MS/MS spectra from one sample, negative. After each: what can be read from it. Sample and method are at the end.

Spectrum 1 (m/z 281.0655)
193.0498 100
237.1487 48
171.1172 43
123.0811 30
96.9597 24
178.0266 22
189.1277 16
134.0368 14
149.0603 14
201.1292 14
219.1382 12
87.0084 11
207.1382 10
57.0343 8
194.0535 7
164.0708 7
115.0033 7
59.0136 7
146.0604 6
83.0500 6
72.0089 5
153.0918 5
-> The ion is C13H13O7-. The spectrum may be mixed. Retention time: 167 s. Energy setting: 30.

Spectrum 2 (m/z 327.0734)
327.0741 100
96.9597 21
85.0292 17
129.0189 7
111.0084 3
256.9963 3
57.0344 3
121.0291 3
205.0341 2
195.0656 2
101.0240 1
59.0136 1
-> By mass alone: 129.0189 C5H5O4-, 111.0084 C5H3O3-, 85.0292 C4H5O2-. Formula candidates: C11H19O9S- (score 0.62, explains 100%). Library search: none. Retention time: 167 s. Energy setting: 30.

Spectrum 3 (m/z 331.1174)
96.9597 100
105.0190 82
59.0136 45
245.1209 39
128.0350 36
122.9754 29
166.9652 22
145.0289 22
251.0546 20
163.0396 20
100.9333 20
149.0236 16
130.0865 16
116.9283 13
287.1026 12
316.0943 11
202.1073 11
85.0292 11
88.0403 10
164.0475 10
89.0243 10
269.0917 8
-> The ion is C18H19O6-. Another ion of the same compound would help confirm this. Retention time: 168 s. Energy setting: 30.

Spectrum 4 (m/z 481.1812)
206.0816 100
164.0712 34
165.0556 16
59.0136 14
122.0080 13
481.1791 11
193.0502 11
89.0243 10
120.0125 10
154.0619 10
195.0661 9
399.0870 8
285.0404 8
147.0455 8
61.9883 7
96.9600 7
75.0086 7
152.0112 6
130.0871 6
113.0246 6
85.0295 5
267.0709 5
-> Best ion formula, uncertain: C21H34ClO10-. Another ion of the same compound would help confirm this. Retention time: 166 s. Energy setting: 30.

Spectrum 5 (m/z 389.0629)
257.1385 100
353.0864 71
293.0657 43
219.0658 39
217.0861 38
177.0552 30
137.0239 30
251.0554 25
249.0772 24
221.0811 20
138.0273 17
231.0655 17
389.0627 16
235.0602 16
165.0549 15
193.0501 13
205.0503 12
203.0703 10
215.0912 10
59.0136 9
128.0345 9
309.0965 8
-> Mass differences fit HCl to 353.0864. C16H18ClO9-; most likely C16H18O9 as [M+Cl]-. No structure assigned. Retention time: 162 s. Energy setting: 30.

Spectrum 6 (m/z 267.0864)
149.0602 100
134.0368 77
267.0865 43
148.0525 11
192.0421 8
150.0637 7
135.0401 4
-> [M-H]- of C13H16O6; best candidate, uncertain: COc1cc(C=CC(=O)O)ccc1OCC(O)CO. Retention time: 163 s. Energy setting: 30.
Possible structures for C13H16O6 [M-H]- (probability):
  68% COc1cc(C=CC(=O)O)ccc1OCC(O)CO
  3% 1-feruloyl-glycerol, COc1cc(C=CC(=O)OCC(O)CO)ccc1O
  29% none of these

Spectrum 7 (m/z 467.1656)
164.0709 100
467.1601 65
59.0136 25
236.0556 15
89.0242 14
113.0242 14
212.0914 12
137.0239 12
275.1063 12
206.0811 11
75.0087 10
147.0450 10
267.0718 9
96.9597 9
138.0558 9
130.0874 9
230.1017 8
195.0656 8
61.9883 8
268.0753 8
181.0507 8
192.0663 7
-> By mass alone: 113.0242 C5H5O3-, 89.0242 C3H5O3-, 59.0136 C2H3O2-. No confident formula. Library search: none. Retention time: 162 s. Energy setting: 30.

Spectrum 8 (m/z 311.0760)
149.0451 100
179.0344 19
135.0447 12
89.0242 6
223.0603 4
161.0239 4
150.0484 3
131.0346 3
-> Mass differences fit C5H8O4 to 179.0344, C6H8O6 to 135.0447. Fragments: 179.0344 C9H7O4-, 149.0451 C5H9O5-, 135.0447 C8H7O2-, 89.0242 C3H5O3-. [M-H]- of C14H16O8; a weak lead is CC(O)(C(=O)O)C(O)COC(=O)C=Cc1ccc(O)c(O)c1 or something close to it. Retention time: 164 s. Energy setting: 30.

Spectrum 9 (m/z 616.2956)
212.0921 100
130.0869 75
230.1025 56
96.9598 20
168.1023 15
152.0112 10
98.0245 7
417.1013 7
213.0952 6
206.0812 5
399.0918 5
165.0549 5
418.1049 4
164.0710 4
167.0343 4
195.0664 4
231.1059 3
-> By mass alone: 168.1023 C9H14NO2-, 130.0869 C6H12NO2-, 98.0245 C4H4NO2-. No confident formula. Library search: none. Retention time: 164 s. Energy setting: 30.

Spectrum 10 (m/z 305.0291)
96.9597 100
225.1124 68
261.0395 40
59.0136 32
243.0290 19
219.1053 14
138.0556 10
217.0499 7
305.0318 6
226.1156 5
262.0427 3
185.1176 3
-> Mass differences fit CO2 to 261.0395. Best ion formula, uncertain: C14H9O8-. The spectrum may be mixed. Retention time: 168 s. Energy setting: 30.

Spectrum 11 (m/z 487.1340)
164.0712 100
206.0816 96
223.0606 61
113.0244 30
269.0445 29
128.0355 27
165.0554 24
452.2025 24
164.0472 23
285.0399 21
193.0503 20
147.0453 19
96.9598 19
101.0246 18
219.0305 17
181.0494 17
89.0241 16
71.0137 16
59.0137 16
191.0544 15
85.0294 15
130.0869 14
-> By mass alone: 113.0244 C5H5O3-, 89.0241 C3H5O3-, 71.0137 C3H3O2-. Often a marker: 113.0244 (hexuronic acid or hexose fragment), 89.0241 (lactate); isomers are possible. No confident formula. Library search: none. Retention time: 164 s. Energy setting: 30.

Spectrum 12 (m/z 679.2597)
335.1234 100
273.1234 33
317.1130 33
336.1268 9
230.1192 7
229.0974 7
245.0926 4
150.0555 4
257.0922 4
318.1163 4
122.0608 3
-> Formula candidates: C34H39N4O11- (score 0.18, explains 92%). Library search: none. Retention time: 167 s. Energy setting: 30.

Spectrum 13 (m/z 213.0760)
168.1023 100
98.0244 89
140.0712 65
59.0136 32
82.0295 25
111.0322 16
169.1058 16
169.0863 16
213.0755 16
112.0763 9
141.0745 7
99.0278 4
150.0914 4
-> Best ion formula, uncertain: C10H13O5-. Much of the strong signal is not assigned to this ion. The spectrum may be mixed. Retention time: 165 s. Energy setting: 30.

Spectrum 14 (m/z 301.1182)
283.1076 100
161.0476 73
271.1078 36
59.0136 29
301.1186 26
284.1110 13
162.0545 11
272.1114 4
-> Mass differences fit H2O to 283.1076, CH2O to 271.1078. C16H17N2O4-; most likely C16H18N2O4 as [M-H]-. No structure assigned. This scan alone may not settle the call. The spectrum may be mixed. Retention time: 168 s. Energy setting: 30.
Possible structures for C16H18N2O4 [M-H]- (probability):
  19% Cc1ncc(CO)c(C2NCCc3cc(O)c(O)cc32)c1O
  4% COc1cc(C2Cc3c(ccc(O)c3O)C(CN)O2)ccn1
  77% none of these

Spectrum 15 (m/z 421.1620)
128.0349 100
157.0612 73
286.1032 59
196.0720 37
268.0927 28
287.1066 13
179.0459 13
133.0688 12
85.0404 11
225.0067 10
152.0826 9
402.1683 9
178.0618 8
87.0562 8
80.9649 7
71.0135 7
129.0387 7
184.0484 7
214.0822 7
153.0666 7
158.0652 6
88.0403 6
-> By mass alone: 157.0612 C6H9N2O3-, 128.0349 C5H6NO3-, 85.0404 C3H5N2O-. No confident formula. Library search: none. The spectrum may be mixed. Retention time: 163 s. Energy setting: 30.

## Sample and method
Organism: Medicago sativa (alfalfa silage)
Acquired on: Thermo Orbitrap Exploris 120
Study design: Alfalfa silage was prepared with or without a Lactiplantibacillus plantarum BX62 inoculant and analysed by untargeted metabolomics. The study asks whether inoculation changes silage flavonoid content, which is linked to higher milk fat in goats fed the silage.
Treatment: Lactiplantibacillus plantarum BX62 inoculation
Material: alfalfa silage
Method: negative mode
Sample: chromatography: Reversed phase; Phenomenex Kinetex HILIC (50 x 2.1 mm, 2.6 μm); sample source: BX62 Silage
Title: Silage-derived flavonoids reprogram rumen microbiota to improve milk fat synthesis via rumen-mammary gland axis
